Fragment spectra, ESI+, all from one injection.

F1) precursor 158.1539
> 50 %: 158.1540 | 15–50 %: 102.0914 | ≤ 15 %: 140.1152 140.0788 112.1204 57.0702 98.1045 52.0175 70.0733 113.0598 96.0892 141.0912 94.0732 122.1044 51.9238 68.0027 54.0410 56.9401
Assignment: C9H20NO+; most likely C9H19NO as [M+H]+. No structure assigned. Observed at 21.7 min.

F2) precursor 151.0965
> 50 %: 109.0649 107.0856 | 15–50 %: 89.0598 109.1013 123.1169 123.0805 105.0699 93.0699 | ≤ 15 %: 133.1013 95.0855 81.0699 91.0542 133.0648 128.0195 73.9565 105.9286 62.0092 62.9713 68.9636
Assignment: C6H15O4+; most likely C6H14O4 as [M+H]+. No structure assigned. Some main peaks are unassigned, so the spectrum may be mixed. Observed at 21.7 min.

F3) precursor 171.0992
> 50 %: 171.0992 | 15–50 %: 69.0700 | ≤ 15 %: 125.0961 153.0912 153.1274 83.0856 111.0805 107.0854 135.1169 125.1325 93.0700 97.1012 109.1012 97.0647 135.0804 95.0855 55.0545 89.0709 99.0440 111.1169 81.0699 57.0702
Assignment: By mass alone: 99.0440 C5H7O2+, 97.0647 C6H9O+, 57.0702 C4H9+. Observed at 21.7 min.

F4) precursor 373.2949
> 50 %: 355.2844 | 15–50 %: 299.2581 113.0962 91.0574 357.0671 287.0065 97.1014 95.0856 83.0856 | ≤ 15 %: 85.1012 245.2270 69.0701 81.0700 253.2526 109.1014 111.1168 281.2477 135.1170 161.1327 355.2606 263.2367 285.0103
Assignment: Tentatively the lipid MG 18:1;O (C21H40O5, [M+H]+). Estimated probability 0.69. Observed at 21.8 min.
Peaks: 69.0701: C5H9+; 81.0700: C6H9+; 83.0856: C6H11+; 85.1012: C6H13+; 95.0856: C7H11+; 97.1014: C7H13+; 109.1014: C8H13+; 111.1168: C8H15+; 113.0962: C7H13O+; 135.1170: C10H15+; 161.1327: C12H17+; 245.2270: C18H29+ (C3H12O5 lost); 253.2526: C17H33O+ (C4H8O4 lost); 263.2367: C18H31O+ (C3H10O4 lost); 281.2477: C18H33O2+ (C3H8O3 lost); 299.2581: C18H35O3+ (C3H6O2 lost); 355.2844: C21H39O4+ (H2O lost)

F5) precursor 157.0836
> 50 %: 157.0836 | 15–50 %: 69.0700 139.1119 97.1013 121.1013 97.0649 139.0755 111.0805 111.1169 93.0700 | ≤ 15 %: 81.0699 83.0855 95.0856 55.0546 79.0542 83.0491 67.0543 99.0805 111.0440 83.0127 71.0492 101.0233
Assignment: C6H14NaO3+; most likely C6H14O3 as [M+Na]+. No structure assigned. Observed at 21.9 min.

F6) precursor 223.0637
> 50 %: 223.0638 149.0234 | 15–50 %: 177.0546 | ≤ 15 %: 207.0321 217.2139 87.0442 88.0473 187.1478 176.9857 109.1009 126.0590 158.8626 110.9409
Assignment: Probably not a sample metabolite as such: calcium adduct ion, CaC10H15O3+. Estimated probability 0.57. Observed at 22.0 min.

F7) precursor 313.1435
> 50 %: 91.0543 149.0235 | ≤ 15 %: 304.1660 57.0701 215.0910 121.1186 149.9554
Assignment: Likely Benzyl butyl phthalate, CCCCOC(=O)c1ccccc1C(=O)OCc1ccccc1 or a close isomer (C19H20O4, [M+H]+). Class: Benzene and substituted derivatives. Estimated probability 0.80. Observed at 22.1 min.
Possible structures for C19H20O4 [M+H]+ (probability): Benzyl butyl phthalate, CCCCOC(=O)c1ccccc1C(=O)OCc1ccccc1 0.80; other 0.20
Peaks: 57.0701: C4H9+; 91.0543: C7H7+; 149.0235: C8H5O3+ (C11H16O lost)

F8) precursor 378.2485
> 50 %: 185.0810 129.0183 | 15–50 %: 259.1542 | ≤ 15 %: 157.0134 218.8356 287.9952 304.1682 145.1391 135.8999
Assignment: [M+NH4]+ of C18H32O7, probably Tributyl citrate, CCCCOC(=O)CC(O)(CC(=O)OCCCC)C(=O)OCCCC. Estimated probability 0.77. Observed at 22.1 min.
Possible structures for C18H32O7 [M+NH4]+ (probability): Tributyl citrate, CCCCOC(=O)CC(O)(CC(=O)OCCCC)C(=O)OCCCC 0.77; tris(2-methylpropyl) 2-hydroxypropane-1,2,3-tricarboxylate, CC(C)COC(=O)CC(O)(CC(=O)OCC(C)C)C(=O)OCC(C)C 0.04; other 0.19
Peaks: 129.0183: C5H5O4+; 157.0134: C6H5O5+; 185.0810: C9H13O4+ (C9H23NO3 lost); 259.1542: C13H23O5+ (C5H13NO2 lost)

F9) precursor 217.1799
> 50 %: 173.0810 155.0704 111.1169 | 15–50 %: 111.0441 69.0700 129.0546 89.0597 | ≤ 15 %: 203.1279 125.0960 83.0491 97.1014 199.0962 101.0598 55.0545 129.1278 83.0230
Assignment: C12H25O3+; most likely C12H24O3 as [M+H]+. No structure assigned. Observed at 22.2 min.

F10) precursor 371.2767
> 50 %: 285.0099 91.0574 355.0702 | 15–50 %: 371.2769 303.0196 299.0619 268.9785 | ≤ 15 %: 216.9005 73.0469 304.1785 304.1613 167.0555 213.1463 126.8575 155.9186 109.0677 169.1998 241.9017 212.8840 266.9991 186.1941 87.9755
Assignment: Likely siloxane background ion. Estimated probability 0.95. Observed at 22.2 min.

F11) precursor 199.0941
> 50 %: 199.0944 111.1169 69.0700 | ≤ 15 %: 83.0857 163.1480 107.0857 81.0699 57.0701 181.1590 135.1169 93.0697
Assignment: Best ion formula, uncertain: C8H16NaO4+. Estimated probability 0.68. Observed at 22.2 min.
Peaks: 57.0701: C4H9+ (C4H7NaO4 lost); 69.0700: C5H9+ (C3H7NaO4 lost); 81.0699: C6H9+ (C2H7NaO4 lost); 83.0857: C6H11+ (C2H5NaO4 lost); 93.0697: C7H9+ (CH7NaO4 lost); 107.0857: C8H11+ (H5NaO4 lost); 199.0944: precursor

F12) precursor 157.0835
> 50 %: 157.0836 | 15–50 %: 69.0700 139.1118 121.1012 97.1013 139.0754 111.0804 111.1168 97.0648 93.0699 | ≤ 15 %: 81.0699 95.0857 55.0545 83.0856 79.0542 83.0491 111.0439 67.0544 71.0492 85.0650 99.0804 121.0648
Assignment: C6H14NaO3+; most likely C6H14O3 as [M+Na]+. No structure assigned. Observed at 22.3 min.

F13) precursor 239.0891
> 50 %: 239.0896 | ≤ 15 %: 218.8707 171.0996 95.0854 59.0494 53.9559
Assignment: Best ion formula, uncertain: C10H16NaO5+. This ion alone may not settle the call. Observed at 22.3 min.

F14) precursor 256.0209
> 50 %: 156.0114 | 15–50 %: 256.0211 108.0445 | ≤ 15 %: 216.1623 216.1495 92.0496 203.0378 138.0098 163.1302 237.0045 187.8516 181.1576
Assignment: Tentatively Sulfathiazole, Nc1ccc(S(=O)(=O)Nc2nccs2)cc1 (C9H9N3O2S2, [M+H]+). Class: Benzene and substituted derivatives. Estimated probability 0.65. Observed at 22.3 min.
Possible structures for C9H9N3O2S2 [M+H]+ (probability): Sulfathiazole, Nc1ccc(S(=O)(=O)Nc2nccs2)cc1 0.65; other 0.35
Peaks: 92.0496: C6H6N+ (C3H4N2O2S2 lost); 108.0445: C6H6NO+ (C3H4N2OS2 lost); 156.0114: C6H6NO2S+ (C3H4N2S lost); 256.0211: precursor

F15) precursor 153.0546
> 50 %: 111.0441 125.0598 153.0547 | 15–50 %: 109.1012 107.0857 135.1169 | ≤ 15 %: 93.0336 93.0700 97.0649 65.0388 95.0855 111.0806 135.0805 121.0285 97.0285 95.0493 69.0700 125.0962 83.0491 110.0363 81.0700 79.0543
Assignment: C8H9O3+; most likely C8H8O3 as [M+H]+. No structure assigned. Estimated probability 0.74. Observed at 22.4 min.
Peaks: 65.0388: C5H5+ (C3H4O3 lost); 69.0700: C5H9+ (C3O3 lost); 93.0336: C6H5O+ (C2H4O2 lost); 95.0493: C6H7O+ (C2H2O2 lost); 97.0285: C5H5O2+ (C3H4O lost); 97.0649: C6H9O+ (C2O2 lost); 111.0441: C6H7O2+ (C2H2O lost); 121.0285: C7H5O2+ (CH4O lost); 125.0598: C7H9O2+ (CO lost); 153.0547: precursor

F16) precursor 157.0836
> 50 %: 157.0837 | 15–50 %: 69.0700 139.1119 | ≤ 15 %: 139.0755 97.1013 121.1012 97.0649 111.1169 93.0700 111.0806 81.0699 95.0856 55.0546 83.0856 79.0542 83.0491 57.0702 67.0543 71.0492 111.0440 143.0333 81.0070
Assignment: C6H14NaO3+; most likely C6H14O3 as [M+Na]+. No structure assigned. Observed at 22.6 min.

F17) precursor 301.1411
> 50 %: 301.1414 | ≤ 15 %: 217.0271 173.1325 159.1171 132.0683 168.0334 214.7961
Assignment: Composition C16H22NaO4+; not identified further. This ion alone may not settle the call. Observed at 22.8 min.

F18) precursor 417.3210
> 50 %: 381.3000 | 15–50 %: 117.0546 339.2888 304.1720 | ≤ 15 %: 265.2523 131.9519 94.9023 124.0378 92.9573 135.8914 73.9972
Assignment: Best ion formula, uncertain: C23H45O6+. Observed at 22.9 min.
Peaks: 117.0546: C5H9O3+; 265.2523: C18H33O+ (C5H12O5 lost); 339.2888: C21H39O3+ (C2H6O3 lost); 381.3000: C23H41O4+ (2 H2O lost)

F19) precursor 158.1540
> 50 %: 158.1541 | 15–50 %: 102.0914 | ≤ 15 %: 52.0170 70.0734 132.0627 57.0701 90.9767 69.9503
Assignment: C9H20NO+; most likely C9H19NO as [M+H]+. No structure assigned. A better scan would help confirm this. Estimated probability 0.92. Observed at 22.9 min.
Possible structures for C9H19NO [M+H]+ (probability): 3-methyl-N-(2-methylpropyl)butanamide, CC(C)CNC(=O)CC(C)C 0.04; N,N-dibutylformamide, CCCCN(C=O)CCCC 0.04; N-(2-methylpropyl)pentanamide, CCCCC(=O)NCC(C)C 0.04; other 0.88
Peaks: 57.0701: C4H9+ (C5H11NO lost); 102.0914: C5H12NO+ (C4H8 lost); 158.1541: precursor

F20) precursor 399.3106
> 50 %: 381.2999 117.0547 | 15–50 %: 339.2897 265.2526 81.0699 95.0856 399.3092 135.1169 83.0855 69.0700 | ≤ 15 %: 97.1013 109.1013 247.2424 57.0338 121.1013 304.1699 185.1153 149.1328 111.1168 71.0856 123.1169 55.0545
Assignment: Best ion formula, uncertain: C23H43O5+. Observed at 22.9 min.
Peaks: 55.0545: C4H7+; 57.0338: C3H5O+; 69.0700: C5H9+; 71.0856: C5H11+; 81.0699: C6H9+; 83.0855: C6H11+; 95.0856: C7H11+; 97.1013: C7H13+; 109.1013: C8H13+; 111.1168: C8H15+; 117.0547: C5H9O3+; 121.1013: C9H13+; 123.1169: C9H15+; 135.1169: C10H15+; 149.1328: C11H17+; 247.2424: C18H31+ (C5H12O5 lost); 265.2526: C18H33O+ (C5H10O4 lost); 339.2897: C21H39O3+ (C2H4O2 lost); 381.2999: C23H41O4+ (H2O lost); 399.3092: precursor

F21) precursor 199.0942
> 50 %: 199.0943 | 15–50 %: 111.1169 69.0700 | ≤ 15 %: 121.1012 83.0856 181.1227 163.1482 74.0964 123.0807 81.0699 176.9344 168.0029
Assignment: Best ion formula, uncertain: C8H16NaO4+. Estimated probability 0.68. Observed at 22.9 min.
Peaks: 69.0700: C5H9+ (C3H7NaO4 lost); 81.0699: C6H9+ (C2H7NaO4 lost); 83.0856: C6H11+ (C2H5NaO4 lost); 123.0807: C8H11O+ (H5NaO3 lost); 199.0943: precursor

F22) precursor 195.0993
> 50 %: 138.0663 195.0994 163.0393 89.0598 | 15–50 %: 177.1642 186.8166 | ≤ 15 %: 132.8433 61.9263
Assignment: By mass alone: 138.0663 C6H8N3O+, 89.0598 C4H9O2+. Observed at 23.1 min.

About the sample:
Acquired on: Q Exactive HF
Preparation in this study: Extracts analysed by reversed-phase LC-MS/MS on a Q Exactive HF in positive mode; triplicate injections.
Sample: run type: pooled QC; method: positive mode LC-MS/MS, Q Exactive HF
Data set: DOM Interlab-LCMS 2021 - Lab24
